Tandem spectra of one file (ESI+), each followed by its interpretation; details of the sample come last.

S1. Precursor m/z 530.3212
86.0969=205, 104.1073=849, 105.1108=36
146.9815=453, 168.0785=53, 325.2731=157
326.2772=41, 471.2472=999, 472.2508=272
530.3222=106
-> Small ions: 104.1073 C5H14NO+, 86.0969 C5H12N+. Possible markers: 104.1073 (choline), 86.0969 (leucine or isoleucine immonium). Retention 996 s.

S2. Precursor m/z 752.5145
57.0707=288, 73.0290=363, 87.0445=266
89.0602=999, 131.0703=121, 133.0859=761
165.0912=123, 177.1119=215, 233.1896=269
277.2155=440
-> Small ions: 89.0602 C4H9O2+, 73.0290 C3H5O2+, 57.0707 C4H9+. Possible markers: 89.0602 (polyethylene glycol unit). Retention 997 s.

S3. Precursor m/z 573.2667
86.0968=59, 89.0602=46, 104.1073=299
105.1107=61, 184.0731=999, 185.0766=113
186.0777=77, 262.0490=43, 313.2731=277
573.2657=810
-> Small ions: 104.1073 C5H14NO+, 86.0968 C5H12N+. Possible markers: 104.1073 (choline). Retention 998 s.

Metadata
Source: Theonella swinhoei
Mass spectrometer: Q Exactive
Preparation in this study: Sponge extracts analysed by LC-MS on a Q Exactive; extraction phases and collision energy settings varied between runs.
Material: sponge tissue
Title: Theonella swinhoei (white chemotype)
